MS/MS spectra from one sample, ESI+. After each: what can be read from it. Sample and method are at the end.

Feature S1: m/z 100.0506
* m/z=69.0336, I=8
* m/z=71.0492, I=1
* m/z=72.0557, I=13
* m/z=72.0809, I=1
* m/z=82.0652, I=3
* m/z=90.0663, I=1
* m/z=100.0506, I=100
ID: Ion C3H6N3O+, likely [M+H]+ of C3H5N3O; structure open. Energy setting: 30.
Structure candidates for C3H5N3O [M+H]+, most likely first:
  2-amino-1,4-dihydroimidazol-5-one, NC1=NC(=O)CN1 29%
  4-iminopyrazolidin-3-one, N=C1CNNC1=O 3%
  4,6-dihydro-1H-1,2,4-triazin-5-one, O=C1CNN=CN1 3%
  not listed 65%

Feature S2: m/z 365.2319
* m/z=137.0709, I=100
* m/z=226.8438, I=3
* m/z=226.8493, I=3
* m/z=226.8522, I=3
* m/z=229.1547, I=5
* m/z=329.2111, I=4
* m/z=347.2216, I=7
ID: Ion formula C21H33O5+; adduct and structure open. Another ion of the same compound would help confirm this. Much of the strong signal is not assigned to this ion. Energy setting: 30.

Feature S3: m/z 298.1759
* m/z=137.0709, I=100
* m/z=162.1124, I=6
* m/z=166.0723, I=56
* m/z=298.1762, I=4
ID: Low-mass fragments fit 162.1124 C7H16NO3+, 137.0709 C7H9N2O+. Energy setting: 30.

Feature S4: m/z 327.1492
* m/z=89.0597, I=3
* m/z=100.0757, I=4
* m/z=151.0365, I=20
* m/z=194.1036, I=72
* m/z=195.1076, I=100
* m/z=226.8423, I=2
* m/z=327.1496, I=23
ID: Best ion formula, uncertain: C13H20N5O5+. The selected precursor is its M+1 isotope peak. Energy setting: 30.

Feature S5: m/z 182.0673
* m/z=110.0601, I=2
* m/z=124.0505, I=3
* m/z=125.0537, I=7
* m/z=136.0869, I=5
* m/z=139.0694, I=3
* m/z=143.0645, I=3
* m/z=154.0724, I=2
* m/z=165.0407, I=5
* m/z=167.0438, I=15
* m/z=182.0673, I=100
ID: Mass differences fit NH3 to 165.0407, CO to 154.0724. Low-mass fragments fit 165.0407 C6H5N4O2+, 124.0505 C5H6N3O+, 110.0601 C6H8NO+. Energy setting: 30.

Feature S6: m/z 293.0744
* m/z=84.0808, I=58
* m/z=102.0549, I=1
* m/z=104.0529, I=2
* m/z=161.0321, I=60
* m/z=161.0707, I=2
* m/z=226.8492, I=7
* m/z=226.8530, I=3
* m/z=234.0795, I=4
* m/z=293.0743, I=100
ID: Mass differences fit C5H8O4 to 161.0321. Low-mass fragments fit 84.0808 C5H10N+. Formula candidates: C11H14N2NaO6+ (70% of fragment height). Energy setting: 30.

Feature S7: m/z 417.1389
* m/z=85.0284, I=11 C4H5O2+
* m/z=123.0441, I=11 C7H7O2+
* m/z=131.0491, I=29 C9H7O+
* m/z=149.0596, I=100 C9H9O2+
* m/z=191.0704, I=29 C11H11O3+
* m/z=223.0965, I=83 C12H15O4+ (loss of C6H10O7)
* m/z=224.0999, I=11
* m/z=226.8396, I=24
* m/z=226.8555, I=48
* m/z=241.1075, I=21 C12H17O5+ (loss of C6H8O6)
ID: Ion C18H25O11+, likely [M+H]+ of C18H24O11; structure open. Energy setting: 30.

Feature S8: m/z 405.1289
* m/z=211.0864, I=2
* m/z=229.0970, I=100 C13H13N2O2+ (loss of C6H8O6)
* m/z=405.1291, I=20 C19H21N2O8+ precursor
ID: Best ion formula, uncertain: C19H21N2O8+. This scan alone may not settle the call. Energy setting: 30.

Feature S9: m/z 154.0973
* m/z=95.0241, I=13 C4H3N2O+ (loss of C3H9N)
* m/z=95.0604, I=100 C5H7N2+ (loss of C2H5NO)
* m/z=112.0869, I=33 C5H10N3+ (loss of C2H2O)
* m/z=136.0393, I=18
* m/z=136.0505, I=20
* m/z=136.0869, I=20 C7H10N3+ (loss of H2O)
* m/z=137.0597, I=2
* m/z=137.0708, I=2
* m/z=154.0974, I=86 C7H12N3O+ precursor
ID: Likely N-Acetylhistamine, CC(=O)NCCc1c[nH]cn1 (C7H11N3O, [M+H]+). Energy setting: 30.
Structure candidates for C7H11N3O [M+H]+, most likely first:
  N-Acetylhistamine, CC(=O)NCCc1c[nH]cn1 85%
  not listed 15%

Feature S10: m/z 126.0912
* m/z=70.0652, I=2 C4H8N+ (loss of C3H4O)
* m/z=83.0604, I=1
* m/z=84.0445, I=1 C4H6NO+ (loss of C3H6)
* m/z=84.9598, I=5
* m/z=85.0509, I=1
* m/z=98.0601, I=21 C5H8NO+ (loss of C2H4)
* m/z=108.0444, I=4
* m/z=109.0396, I=6
* m/z=109.0760, I=2
* m/z=126.0912, I=100 C7H12NO+ precursor
ID: Best ion formula, uncertain: C7H12NO+. Energy setting: 30.
Structure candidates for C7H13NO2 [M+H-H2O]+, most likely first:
  1-(3-hydroxypropyl)pyrrolidin-2-one, O=C1CCCN1CCCO 46%
  not listed 54%

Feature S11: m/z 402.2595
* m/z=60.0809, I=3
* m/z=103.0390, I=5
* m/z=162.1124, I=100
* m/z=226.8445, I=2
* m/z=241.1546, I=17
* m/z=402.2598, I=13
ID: Formula candidates: C19H36N3O6+ (81% of fragment height). Top candidate: [M+H]+ of C19H35N3O6. Assuming C19H36N3O6+: fragment formulas: 241.1546 C12H21N2O3+, 162.1124 C7H16NO3+, 103.0390 C4H7O3+. Energy setting: 30.

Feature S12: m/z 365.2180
* m/z=137.0709, I=100 C7H9N2O+
* m/z=229.1547, I=5 C11H21N2O3+ (loss of C7H8N2O)
* m/z=329.2111, I=4
* m/z=347.2217, I=6
* m/z=365.2164, I=6 C18H29N4O4+ precursor
ID: Best ion formula, uncertain: C18H29N4O4+. Energy setting: 30.

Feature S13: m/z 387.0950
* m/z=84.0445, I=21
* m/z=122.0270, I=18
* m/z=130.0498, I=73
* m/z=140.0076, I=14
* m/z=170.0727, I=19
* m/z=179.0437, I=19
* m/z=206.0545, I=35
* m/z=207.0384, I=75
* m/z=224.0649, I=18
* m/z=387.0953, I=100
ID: Low-mass fragments fit 130.0498 C5H8NO3+, 84.0445 C4H6NO+. Energy setting: 30.

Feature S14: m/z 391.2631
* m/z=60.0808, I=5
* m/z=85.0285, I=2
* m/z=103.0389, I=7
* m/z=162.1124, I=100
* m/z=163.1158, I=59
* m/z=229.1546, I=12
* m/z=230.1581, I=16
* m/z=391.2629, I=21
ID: Low-mass fragments fit 162.1124 C7H16NO3+, 103.0389 C4H7O3+. Energy setting: 30.

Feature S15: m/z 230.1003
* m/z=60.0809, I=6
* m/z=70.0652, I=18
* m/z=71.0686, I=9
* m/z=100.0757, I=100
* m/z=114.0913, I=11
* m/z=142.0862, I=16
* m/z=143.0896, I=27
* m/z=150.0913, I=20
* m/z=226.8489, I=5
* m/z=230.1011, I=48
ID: Low-mass fragments fit 150.0913 C9H12NO+, 142.0862 C7H12NO2+, 114.0913 C6H12NO+, 100.0757 C5H10NO+, 70.0652 C4H8N+, 60.0809 C3H10N+. Energy setting: 30.

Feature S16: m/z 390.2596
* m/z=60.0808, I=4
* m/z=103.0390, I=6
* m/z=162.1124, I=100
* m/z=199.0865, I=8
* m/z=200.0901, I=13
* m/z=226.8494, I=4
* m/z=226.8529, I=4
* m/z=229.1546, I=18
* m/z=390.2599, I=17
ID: Formula candidates: C18H36N3O6+ (71% of fragment height). Top candidate: [M+H]+ of C18H35N3O6. Assuming C18H36N3O6+: fragments: 229.1546 C11H21N2O3+, 199.0865 C12H11N2O+, 162.1124 C7H16NO3+, 103.0390 C4H7O3+. Energy setting: 30.

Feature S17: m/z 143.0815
* m/z=58.0651, I=2
* m/z=59.0730, I=2
* m/z=84.0808, I=3
* m/z=96.0682, I=27
* m/z=97.0760, I=2
* m/z=97.0842, I=2
* m/z=98.0601, I=14 C5H8NO+ (loss of CH3NO)
* m/z=125.0709, I=73 C6H9N2O+ (loss of H2O)
* m/z=126.0913, I=100
* m/z=143.0816, I=62 C6H11N2O2+ precursor
ID: Ion C6H11N2O2+, likely [M+H]+ of C6H10N2O2; structure open. Energy setting: 30.

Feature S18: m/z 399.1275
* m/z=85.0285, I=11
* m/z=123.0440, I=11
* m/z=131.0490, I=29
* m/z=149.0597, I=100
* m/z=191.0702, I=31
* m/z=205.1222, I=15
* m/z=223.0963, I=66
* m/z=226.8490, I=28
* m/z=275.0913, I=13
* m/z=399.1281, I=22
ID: Mass differences fit C6H8O6 to 223.0963. Low-mass fragments fit 123.0440 C7H7O2+, 85.0285 C4H5O2+. Formula candidates: C18H23O10+ (90% of fragment height). Energy setting: 30.

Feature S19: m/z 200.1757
* m/z=70.0652, I=100 C4H8N+ (loss of C6H14N2O)
* m/z=72.0808, I=7 C4H10N+ (loss of C6H12N2O)
* m/z=84.0809, I=8 C5H10N+ (loss of C5H12N2O)
* m/z=89.1074, I=19 C4H13N2+ (loss of C6H9NO)
* m/z=112.0756, I=84 C6H10NO+ (loss of C4H12N2)
* m/z=114.0913, I=18 C6H12NO+ (loss of C4H10N2)
* m/z=143.1179, I=17 C7H15N2O+ (loss of C3H7N)
* m/z=157.1335, I=31 C8H17N2O+ (loss of C2H5N)
* m/z=182.1176, I=12
* m/z=200.1754, I=40 C10H22N3O+ precursor
ID: Ion C10H22N3O+, likely [M+H]+ of C10H21N3O; structure open. Energy setting: 30.

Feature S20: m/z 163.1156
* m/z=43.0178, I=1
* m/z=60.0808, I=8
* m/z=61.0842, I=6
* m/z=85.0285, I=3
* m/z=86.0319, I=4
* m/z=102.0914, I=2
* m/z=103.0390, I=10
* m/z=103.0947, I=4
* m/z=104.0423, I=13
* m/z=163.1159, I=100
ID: Ion formula C7H16NO3+; adduct and structure open. The selected precursor is its M+1 isotope peak. Energy setting: 30.

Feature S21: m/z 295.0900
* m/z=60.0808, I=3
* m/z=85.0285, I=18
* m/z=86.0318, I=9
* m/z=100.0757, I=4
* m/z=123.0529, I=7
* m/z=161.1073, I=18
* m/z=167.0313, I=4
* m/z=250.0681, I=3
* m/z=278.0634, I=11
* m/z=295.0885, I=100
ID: Mass differences fit NH3 to 278.0634, CH3NO to 250.0681. Low-mass fragments fit 100.0757 C5H10NO+, 85.0285 C4H5O2+, 60.0808 C3H10N+. Formula candidates: C11H16N2NaO6+ (74% of fragment height). Energy setting: 30.

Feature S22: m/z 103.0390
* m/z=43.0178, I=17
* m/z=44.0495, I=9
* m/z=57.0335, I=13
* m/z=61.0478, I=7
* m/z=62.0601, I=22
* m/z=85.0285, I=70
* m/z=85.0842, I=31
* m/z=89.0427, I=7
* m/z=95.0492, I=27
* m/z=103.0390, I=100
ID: Ion formula C4H7O3+; adduct and structure open. May be an in-source fragment. Energy setting: 30.

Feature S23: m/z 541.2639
* m/z=149.1325, I=12 C11H17+
* m/z=226.8445, I=27
* m/z=226.8486, I=30
* m/z=226.8533, I=29
* m/z=226.8564, I=19
* m/z=269.1901, I=10 C19H25O+
* m/z=311.2006, I=14 C21H27O2+
* m/z=329.2112, I=55 C21H29O3+
* m/z=347.2219, I=73 C21H31O4+ (loss of C6H10O7)
* m/z=365.2324, I=100 C21H33O5+ (loss of C6H8O6)
ID: Ion C27H41O11+, likely [M+H]+ of C27H40O11; structure open. Energy setting: 30.
Structure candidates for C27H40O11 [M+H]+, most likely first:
  CC12CCC(OC3OC(C(=O)O)C(O)C(O)C3O)CC1CCC1C2C(=O)CC2(C)C1CCC2(O)C(=O)CO 34%
  CC12CCC(O)CC1CCC1C2C(=O)CC2(C)C1CCC2(O)C(=O)COC1OC(C(=O)O)C(O)C(O)C1O 4%
  not listed 62%

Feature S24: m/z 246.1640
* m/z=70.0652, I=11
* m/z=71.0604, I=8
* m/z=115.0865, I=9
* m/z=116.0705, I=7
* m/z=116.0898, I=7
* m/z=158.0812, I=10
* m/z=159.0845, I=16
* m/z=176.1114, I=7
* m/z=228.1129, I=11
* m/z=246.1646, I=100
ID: Ion formula C10H21N4O3+; adduct and structure open. The selected precursor is its M+1 isotope peak. Energy setting: 30.

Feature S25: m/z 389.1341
* m/z=84.9113, I=5
* m/z=199.0865, I=100 C12H11N2O+ (loss of C7H10O6)
* m/z=226.8490, I=2
* m/z=389.1343, I=48 C19H21N2O7+ precursor
ID: Ion C19H21N2O7+, likely [M+H]+ of C19H20N2O7; structure open. Energy setting: 30.

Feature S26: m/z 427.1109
* m/z=226.8430, I=6
* m/z=226.8457, I=4
* m/z=226.8496, I=4
* m/z=226.8544, I=3
* m/z=229.0971, I=14 C13H13N2O2+ (loss of C6H7NaO6)
* m/z=251.0789, I=100 C13H12N2NaO2+ (loss of C6H8O6)
* m/z=251.1245, I=8
* m/z=251.1621, I=5
* m/z=292.1057, I=5
* m/z=427.1111, I=58 C19H20N2NaO8+ precursor
ID: Best ion formula, uncertain: C19H20N2NaO8+. Another ion of the same compound would help confirm this. Energy setting: 30.

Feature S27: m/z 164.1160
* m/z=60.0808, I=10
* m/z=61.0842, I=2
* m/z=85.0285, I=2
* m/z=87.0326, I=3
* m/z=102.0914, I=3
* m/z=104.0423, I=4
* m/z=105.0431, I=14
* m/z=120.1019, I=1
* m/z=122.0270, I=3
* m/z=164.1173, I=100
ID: Mass differences fit C3H9N to 105.0431. Low-mass fragments fit 120.1019 C5H14NO2+, 102.0914 C5H12NO+, 60.0808 C3H10N+. Energy setting: 30.

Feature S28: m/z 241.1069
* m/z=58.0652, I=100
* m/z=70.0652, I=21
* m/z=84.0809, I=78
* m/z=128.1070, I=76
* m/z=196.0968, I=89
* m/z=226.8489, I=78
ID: Low-mass fragments fit 84.0809 C5H10N+, 70.0652 C4H8N+, 58.0652 C3H8N+. Energy setting: 30.

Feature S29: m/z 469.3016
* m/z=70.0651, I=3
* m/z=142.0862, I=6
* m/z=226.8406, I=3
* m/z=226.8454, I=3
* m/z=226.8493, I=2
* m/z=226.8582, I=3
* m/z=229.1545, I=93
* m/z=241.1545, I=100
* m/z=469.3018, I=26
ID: Low-mass fragments fit 142.0862 C7H12NO2+. Formula candidates: C23H41N4O6+ (81% of fragment height). Energy setting: 30.

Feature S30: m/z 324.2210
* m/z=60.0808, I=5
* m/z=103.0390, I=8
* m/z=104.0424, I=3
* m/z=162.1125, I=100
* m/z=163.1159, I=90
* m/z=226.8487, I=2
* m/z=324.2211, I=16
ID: Ion formula C14H31N2O6+; adduct and structure open. The selected precursor is its M+1 isotope peak. Energy setting: 30.
